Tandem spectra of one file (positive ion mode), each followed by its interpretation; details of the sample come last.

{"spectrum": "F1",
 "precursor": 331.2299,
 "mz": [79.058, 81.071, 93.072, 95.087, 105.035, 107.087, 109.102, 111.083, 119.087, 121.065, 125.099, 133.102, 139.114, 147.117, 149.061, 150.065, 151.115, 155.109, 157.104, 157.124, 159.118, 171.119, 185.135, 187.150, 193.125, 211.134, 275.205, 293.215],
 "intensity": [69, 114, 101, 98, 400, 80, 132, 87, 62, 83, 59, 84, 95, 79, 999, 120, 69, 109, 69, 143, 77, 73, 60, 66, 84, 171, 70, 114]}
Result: Tentative composition C21H31O3+. (p = 0.84). Eluted at 5.0 min.
Fragment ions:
  m/z 81.071 C6H9+
  m/z 93.072 C7H9+
  m/z 95.087 C7H11+
  m/z 105.035 C7H5O+
  m/z 107.087 C8H11+
  m/z 109.102 C8H13+
  m/z 111.083 C7H11O+
  m/z 119.087 C9H11+
  m/z 121.065 C8H9O+
  m/z 133.102 C10H13+ (C11H18O3 lost)
  m/z 139.114 C9H15O+ (C12H16O2 lost)
  m/z 147.117 C11H15+ (C10H16O3 lost)
  m/z 149.061 C9H9O2+ (C12H22O lost)
  m/z 155.109 C9H15O2+ (C12H16O lost)
  m/z 157.104 C12H13+ (C9H18O3 lost)
  m/z 157.124 C9H17O2+ (C12H14O lost)
  m/z 159.118 C12H15+ (C9H16O3 lost)
  m/z 171.119 C13H15+ (C8H16O3 lost)
  m/z 185.135 C14H17+ (C7H14O3 lost)
  m/z 187.150 C14H19+ (C7H12O3 lost)
  m/z 193.125 C12H17O2+ (C9H14O lost)
  m/z 211.134 C12H19O3+ (C9H12 lost)
  m/z 275.205 C18H27O2+ (C3H4O lost)
  m/z 293.215 C18H29O3+ (C3H2 lost)

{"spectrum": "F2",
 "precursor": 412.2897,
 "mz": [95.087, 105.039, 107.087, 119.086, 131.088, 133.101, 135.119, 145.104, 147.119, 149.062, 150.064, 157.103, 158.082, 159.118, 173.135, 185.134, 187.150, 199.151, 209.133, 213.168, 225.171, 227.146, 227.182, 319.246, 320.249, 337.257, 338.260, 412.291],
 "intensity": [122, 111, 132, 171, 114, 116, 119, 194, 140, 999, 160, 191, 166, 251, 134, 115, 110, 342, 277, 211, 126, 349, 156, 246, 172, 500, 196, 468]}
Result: Tentative composition C26H38NO3+. May be an in-source fragment. (p = 0.55). Eluted at 4.8 min.
Fragment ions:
  m/z 95.087 C7H11+
  m/z 107.087 C8H11+
  m/z 119.086 C9H11+
  m/z 133.101 C10H13+
  m/z 135.119 C10H15+
  m/z 145.104 C11H13+
  m/z 147.119 C11H15+
  m/z 149.062 C9H9O2+
  m/z 157.103 C12H13+
  m/z 158.082 C7H12NO3+
  m/z 159.118 C12H15+
  m/z 173.135 C13H17+
  m/z 185.134 C14H17+
  m/z 187.150 C14H19+
  m/z 199.151 C15H19+
  m/z 209.133 C16H17+
  m/z 227.146 C16H19O+ (C10H19NO2 lost)
  m/z 227.182 C17H23+ (C9H15NO3 lost)
  m/z 319.246 C24H31+ (C2H7NO3 lost)
  m/z 337.257 C24H33O+ (C2H5NO2 lost)
  m/z 412.291 precursor

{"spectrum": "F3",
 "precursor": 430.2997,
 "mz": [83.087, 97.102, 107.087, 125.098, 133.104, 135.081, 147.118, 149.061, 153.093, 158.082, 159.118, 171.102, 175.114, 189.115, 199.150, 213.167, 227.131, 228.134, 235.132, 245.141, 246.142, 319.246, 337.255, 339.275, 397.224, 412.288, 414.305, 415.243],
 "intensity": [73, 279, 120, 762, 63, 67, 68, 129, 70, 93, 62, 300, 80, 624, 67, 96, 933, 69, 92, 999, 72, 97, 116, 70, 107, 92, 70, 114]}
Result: [M+H-2H2O]+ of C26H43NO6; a weak lead is glycohyocholic acid, CC(CCC(=O)NCC(=O)O)C1CCC2C3C(O)C(O)C4CC(O)CCC4(C)C3CCC12C or something close to it. Likely class: Steroids and steroid derivatives. (p = 0.65). Eluted at 4.8 min.
Fragment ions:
  m/z 83.087 C6H11+
  m/z 97.102 C7H13+
  m/z 107.087 C8H11+
  m/z 125.098 C8H13O+
  m/z 133.104 C10H13+
  m/z 135.081 C9H11O+
  m/z 147.118 C11H15+
  m/z 149.061 C9H9O2+
  m/z 153.093 C9H13O2+
  m/z 158.082 C7H12NO3+
  m/z 159.118 C12H15+
  m/z 171.102 C9H15O3+
  m/z 175.114 C12H15O+
  m/z 189.115 C9H17O4+
  m/z 199.150 C15H19+
  m/z 213.167 C16H21+
  m/z 227.131 C12H19O4+
  m/z 235.132 C14H19O3+ (C12H21NO lost)
  m/z 319.246 C24H31+ (C2H9NO4 lost)
  m/z 337.255 C24H33O+ (C2H7NO3 lost)
  m/z 412.288 C26H38NO3+ (H2O lost)
Possible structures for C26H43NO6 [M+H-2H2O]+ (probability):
  glycohyocholic acid, CC(CCC(=O)NCC(=O)O)C1CCC2C3C(O)C(O)C4CC(O)CCC4(C)C3CCC12C: 8%
  glycocholic acid, CC(CCC(=O)NCC(=O)O)C1CCC2C3C(O)CC4CC(O)CCC4(C)C3CC(O)C12C: 5%
  not listed: 87%

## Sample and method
Sample origin: Homo sapiens
Instrument: maXis
Study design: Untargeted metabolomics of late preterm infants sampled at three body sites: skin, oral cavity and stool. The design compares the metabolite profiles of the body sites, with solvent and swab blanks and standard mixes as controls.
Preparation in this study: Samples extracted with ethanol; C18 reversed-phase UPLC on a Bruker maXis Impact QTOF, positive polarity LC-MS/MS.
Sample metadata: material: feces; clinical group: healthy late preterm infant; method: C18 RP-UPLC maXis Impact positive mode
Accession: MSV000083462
